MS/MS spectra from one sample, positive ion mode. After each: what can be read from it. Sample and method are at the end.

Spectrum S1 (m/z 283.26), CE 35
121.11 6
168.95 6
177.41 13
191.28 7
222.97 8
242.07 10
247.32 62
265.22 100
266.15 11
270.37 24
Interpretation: Best ion formula, uncertain: C18H35O2+. This spectrum alone may not be enough to confirm it. Retention 15.3 min.

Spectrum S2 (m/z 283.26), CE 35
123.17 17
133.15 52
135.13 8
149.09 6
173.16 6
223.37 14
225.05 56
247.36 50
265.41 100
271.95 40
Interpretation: Best ion formula, uncertain: C18H35O2+. This spectrum alone may not be enough to confirm it. Retention 15.8 min.

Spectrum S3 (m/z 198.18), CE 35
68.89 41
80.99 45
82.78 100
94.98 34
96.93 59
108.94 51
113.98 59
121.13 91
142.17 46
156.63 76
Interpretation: Best ion formula, uncertain: C12H24NO+. This spectrum alone may not be enough to confirm it. Retention 16.5 min.

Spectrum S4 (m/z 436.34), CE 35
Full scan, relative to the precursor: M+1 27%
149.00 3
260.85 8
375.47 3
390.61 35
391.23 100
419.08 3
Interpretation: Best ion formula, uncertain: C26H46NO4+. This spectrum alone may not be enough to confirm it. Retention 16.5 min.

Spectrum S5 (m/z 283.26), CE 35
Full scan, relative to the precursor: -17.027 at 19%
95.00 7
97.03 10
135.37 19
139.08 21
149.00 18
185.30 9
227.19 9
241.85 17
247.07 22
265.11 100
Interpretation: Best ion formula, uncertain: C18H35O2+. A better scan would help confirm this. Retention 16.7 min.

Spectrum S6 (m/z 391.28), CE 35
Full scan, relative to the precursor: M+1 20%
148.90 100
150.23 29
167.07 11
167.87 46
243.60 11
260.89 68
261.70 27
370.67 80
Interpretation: Best ion formula, uncertain: C24H39O4+. This spectrum alone may not be enough to confirm it. Retention 16.8 min.

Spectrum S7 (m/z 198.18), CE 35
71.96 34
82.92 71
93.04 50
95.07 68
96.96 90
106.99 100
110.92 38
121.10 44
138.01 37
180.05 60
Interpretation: Best ion formula, uncertain: C12H24NO+. This spectrum alone may not be enough to confirm it. Retention 17.3 min.

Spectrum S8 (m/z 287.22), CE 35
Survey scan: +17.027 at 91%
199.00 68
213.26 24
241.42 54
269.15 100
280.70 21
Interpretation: Best ion formula, uncertain: C16H31O4+. This spectrum alone may not be enough to confirm it. Retention 17.7 min.

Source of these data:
MS platform: LTQ-FT (Thermo Fisher Scientific)
Sample metadata: a blank or control run
Data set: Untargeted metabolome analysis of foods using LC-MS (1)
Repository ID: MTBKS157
